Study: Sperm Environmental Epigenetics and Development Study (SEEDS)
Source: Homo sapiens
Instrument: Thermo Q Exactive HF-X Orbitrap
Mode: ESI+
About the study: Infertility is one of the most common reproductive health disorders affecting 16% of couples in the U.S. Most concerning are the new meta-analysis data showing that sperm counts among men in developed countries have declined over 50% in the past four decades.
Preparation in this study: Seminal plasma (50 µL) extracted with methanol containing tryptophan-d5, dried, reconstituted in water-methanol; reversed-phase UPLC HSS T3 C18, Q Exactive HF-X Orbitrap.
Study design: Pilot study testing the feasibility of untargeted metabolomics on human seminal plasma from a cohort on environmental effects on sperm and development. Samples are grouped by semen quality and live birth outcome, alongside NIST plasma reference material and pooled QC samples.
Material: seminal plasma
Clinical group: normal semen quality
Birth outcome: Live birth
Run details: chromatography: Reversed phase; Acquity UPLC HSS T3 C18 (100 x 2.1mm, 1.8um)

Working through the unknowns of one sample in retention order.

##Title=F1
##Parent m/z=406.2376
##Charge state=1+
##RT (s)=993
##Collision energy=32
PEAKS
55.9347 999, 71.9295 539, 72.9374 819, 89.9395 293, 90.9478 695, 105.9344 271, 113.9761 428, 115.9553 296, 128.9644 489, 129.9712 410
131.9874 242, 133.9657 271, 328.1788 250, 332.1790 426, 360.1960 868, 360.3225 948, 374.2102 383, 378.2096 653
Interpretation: Reads as iron adduct ion (FeC18H39N4ONa+).

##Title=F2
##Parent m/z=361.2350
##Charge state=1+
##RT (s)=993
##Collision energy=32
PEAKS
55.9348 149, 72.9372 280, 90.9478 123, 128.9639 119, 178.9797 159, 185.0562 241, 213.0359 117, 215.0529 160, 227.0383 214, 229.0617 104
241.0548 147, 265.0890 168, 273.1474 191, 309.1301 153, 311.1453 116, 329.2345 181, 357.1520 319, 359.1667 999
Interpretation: Best ion formula, uncertain: C20H34NaO4+. This scan alone may not settle the call. The spectrum may be mixed.

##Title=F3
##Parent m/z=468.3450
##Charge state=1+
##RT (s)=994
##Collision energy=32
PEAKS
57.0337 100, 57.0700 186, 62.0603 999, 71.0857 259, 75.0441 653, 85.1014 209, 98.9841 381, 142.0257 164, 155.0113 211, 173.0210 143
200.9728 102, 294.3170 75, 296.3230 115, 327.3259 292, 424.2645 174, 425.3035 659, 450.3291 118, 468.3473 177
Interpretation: Tentatively the lipid LPE O-18:0 (C23H50NO6P, [M+H]+).
Peak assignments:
- 57.0337 C3H5O+
- 57.0700 C4H9+
- 62.0603 C2H8NO+
- 71.0857 C5H11+
- 75.0441 C3H7O2+
- 85.1014 C6H13+
- 98.9841 H4O4P+
- 142.0257 C2H9NO4P+
- 155.0113 C3H8O5P+
- 173.0210 C3H10O6P+
- 327.3259 C21H43O2+
- 425.3035 C21H46O6P+ (loss of C2H5N)
- 468.3473 precursor

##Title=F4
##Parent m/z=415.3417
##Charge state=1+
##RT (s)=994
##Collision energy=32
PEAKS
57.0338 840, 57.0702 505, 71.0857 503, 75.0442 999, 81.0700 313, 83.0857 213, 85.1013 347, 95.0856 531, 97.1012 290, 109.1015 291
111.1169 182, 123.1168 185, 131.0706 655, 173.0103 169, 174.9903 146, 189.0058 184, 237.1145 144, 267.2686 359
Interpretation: Best ion formula, uncertain: C24H47O5+.
Peak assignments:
- 57.0338 C3H5O+
- 57.0702 C4H9+
- 71.0857 C5H11+
- 75.0442 C3H7O2+
- 81.0700 C6H9+
- 83.0857 C6H11+
- 85.1013 C6H13+
- 95.0856 C7H11+
- 97.1012 C7H13+
- 109.1015 C8H13+
- 111.1169 C8H15+
- 123.1168 C9H15+
- 131.0706 C6H11O3+
- 267.2686 C18H35O+

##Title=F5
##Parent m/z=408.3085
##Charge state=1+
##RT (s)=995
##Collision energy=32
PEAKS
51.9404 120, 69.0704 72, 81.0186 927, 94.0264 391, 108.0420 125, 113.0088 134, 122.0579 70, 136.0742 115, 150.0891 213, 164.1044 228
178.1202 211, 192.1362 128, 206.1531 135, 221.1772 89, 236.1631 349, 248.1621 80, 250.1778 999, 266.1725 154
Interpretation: Small ions: 69.0704 C5H9+. No formula scored well. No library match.

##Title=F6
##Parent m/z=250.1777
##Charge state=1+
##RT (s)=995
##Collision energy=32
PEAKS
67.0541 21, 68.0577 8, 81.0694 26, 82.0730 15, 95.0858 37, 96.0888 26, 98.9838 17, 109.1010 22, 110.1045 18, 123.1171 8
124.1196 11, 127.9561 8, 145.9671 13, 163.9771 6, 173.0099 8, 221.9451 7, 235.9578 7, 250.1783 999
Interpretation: Composition C13H25NNaO2+; not identified further. This ion alone may not settle the call.

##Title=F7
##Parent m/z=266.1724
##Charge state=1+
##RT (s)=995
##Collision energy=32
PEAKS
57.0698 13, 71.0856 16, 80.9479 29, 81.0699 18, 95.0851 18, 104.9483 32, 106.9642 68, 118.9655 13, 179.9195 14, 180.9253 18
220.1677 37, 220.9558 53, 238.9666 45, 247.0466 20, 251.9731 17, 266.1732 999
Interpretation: Composition C13H25NNaO3+; not identified further. This ion alone may not settle the call.

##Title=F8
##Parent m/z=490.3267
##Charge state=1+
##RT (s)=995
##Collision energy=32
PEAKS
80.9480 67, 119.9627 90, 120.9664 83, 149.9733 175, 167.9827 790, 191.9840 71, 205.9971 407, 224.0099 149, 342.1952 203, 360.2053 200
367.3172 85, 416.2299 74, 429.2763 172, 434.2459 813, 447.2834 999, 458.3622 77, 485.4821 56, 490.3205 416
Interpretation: Probably LPE O-18:0, C23H50NO6P, as [M+Na]+.

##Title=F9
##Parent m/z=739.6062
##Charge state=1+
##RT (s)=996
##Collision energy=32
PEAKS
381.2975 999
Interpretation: Composition C42H84NaO8+; not identified further. This scan alone may not settle the call.
Peak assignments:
- 381.2975 C21H42NaO4+

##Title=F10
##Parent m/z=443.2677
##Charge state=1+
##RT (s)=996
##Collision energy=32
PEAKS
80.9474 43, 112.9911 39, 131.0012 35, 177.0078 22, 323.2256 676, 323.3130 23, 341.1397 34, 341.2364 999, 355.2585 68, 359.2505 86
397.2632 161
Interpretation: Losses from the precursor: CH2O2 to 397.2632. Tentative formulas, best first: C21H39N4O4S+ (72% of fragment height). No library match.

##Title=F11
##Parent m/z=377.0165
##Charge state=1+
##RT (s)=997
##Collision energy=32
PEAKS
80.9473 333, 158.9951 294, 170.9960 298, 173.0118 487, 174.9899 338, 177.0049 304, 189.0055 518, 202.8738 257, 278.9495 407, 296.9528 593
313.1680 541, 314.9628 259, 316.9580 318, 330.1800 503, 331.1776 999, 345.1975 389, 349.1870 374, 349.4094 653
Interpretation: Reads as inorganic or metal-containing ion. This scan alone may not settle the call. The spectrum may be mixed.

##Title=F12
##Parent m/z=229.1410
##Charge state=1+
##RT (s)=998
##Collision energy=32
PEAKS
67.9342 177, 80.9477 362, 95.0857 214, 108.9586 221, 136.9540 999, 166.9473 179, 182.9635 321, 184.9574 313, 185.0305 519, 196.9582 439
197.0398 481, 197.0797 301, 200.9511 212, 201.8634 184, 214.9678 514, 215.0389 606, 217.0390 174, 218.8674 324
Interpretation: Reads as inorganic or metal-containing ion. The spectrum may be mixed.

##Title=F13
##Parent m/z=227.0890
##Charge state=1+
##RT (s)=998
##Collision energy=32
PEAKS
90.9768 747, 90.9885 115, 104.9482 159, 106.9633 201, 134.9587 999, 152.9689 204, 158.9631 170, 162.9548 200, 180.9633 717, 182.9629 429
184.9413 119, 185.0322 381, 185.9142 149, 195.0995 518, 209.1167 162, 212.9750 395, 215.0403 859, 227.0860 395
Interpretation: Reads as inorganic or metal-containing ion. The spectrum may be mixed.

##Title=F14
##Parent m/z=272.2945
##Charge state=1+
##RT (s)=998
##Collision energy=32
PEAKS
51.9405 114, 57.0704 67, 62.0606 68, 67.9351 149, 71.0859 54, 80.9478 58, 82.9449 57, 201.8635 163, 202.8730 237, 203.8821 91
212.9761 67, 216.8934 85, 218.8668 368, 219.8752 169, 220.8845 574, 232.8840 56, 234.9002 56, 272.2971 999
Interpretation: Reads as inorganic or metal-containing ion. The spectrum may be mixed.

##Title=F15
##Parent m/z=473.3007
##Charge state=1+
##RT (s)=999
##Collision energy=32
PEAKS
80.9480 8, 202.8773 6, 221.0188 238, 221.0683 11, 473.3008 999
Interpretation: Best ion formula, uncertain: C23H47NaO6P+. This ion alone may not settle the call.
Peak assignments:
- 221.0188 C5H11NaO6P+
- 473.3008 precursor

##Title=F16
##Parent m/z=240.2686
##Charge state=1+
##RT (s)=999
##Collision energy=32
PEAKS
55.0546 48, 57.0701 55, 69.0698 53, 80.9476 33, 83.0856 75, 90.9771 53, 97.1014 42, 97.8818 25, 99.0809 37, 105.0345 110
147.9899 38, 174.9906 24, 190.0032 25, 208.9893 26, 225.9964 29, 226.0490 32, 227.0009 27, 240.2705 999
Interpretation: Small ions: 97.1014 C7H13+, 83.0856 C6H11+, 69.0698 C5H9+, 57.0701 C4H9+, 55.0546 C4H7+. No formula scored well. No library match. The spectrum may be mixed.

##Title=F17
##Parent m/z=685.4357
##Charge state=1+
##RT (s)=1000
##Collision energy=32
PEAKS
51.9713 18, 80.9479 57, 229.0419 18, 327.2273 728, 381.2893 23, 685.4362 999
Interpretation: Composition C42H63NaO4P+; not identified further. This ion alone may not settle the call.

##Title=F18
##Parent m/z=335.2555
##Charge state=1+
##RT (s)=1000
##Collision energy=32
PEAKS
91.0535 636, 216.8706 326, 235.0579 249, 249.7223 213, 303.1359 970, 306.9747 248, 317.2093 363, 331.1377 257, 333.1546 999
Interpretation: Composition C19H36NaO3+; not identified further. This ion alone may not settle the call. The spectrum may be mixed.

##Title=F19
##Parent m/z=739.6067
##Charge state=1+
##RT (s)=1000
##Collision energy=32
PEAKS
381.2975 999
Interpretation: Composition C42H84NaO8+; not identified further. This scan alone may not settle the call.
Peak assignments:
- 381.2975 C21H42NaO4+

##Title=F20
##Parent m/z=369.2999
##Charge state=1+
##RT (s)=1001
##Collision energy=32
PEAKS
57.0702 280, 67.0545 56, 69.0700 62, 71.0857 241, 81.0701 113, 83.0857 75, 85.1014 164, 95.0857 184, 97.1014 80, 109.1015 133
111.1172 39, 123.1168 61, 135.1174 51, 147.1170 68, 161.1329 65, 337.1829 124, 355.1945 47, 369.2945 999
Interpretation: Tentative formulas, best first: C22H41O4+ (87% of fragment height). Top candidate: [M+H]+ of C22H40O4. If C22H41O4+: assigned ions: 161.1329 C12H17+, 147.1170 C11H15+, 135.1174 C10H15+, 123.1168 C9H15+, 111.1172 C8H15+, 109.1015 C8H13+, 97.1014 C7H13+, 95.0857 C7H11+, 85.1014 C6H13+, 83.0857 C6H11+, 81.0701 C6H9+, 71.0857 C5H11+, 69.0700 C5H9+, 67.0545 C5H7+, 57.0702 C4H9+. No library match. The spectrum may be mixed.

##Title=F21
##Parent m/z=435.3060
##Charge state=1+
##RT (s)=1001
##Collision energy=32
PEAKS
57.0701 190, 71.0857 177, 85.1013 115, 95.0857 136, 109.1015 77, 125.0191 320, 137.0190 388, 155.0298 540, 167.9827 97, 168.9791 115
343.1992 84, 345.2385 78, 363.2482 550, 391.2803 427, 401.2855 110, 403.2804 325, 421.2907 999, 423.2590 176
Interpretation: Losses from the precursor: CH4O to 403.2804. Small ions: 109.1015 C8H13+, 95.0857 C7H11+, 85.1013 C6H13+, 71.0857 C5H11+, 57.0701 C4H9+. No formula scored well. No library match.

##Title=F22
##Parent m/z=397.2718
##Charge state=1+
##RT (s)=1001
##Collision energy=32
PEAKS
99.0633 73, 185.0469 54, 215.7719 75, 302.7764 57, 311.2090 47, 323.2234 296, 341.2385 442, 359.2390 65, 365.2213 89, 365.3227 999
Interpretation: Composition C21H42KO4+; not identified further. This ion alone may not settle the call. Much of the strong signal is not assigned to this ion.

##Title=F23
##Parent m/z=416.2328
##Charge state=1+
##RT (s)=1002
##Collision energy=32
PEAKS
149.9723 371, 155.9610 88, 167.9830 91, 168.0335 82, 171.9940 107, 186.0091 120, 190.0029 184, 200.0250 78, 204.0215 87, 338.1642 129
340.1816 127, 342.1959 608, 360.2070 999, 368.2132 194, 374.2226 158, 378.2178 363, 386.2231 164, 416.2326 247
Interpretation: Losses from the precursor: CH2O to 386.2231, C2H2O to 374.2226. No formula scored well. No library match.

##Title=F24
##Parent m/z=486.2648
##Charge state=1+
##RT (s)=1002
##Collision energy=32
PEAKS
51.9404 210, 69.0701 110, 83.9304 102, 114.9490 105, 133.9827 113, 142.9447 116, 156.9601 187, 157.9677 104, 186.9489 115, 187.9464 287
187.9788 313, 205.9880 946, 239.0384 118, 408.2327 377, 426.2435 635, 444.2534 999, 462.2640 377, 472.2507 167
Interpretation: Losses from the precursor: C2H2O to 444.2534, C2H4O2 to 426.2435. Small ions: 69.0701 C5H9+. No formula scored well. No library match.

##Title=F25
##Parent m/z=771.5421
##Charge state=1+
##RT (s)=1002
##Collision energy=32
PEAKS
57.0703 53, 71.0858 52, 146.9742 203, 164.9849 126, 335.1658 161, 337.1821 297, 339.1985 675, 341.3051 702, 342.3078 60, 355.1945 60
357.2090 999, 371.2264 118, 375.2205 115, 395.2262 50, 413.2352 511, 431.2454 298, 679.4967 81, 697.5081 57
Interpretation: Small ions: 71.0858 C5H11+, 57.0703 C4H9+. No formula scored well. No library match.
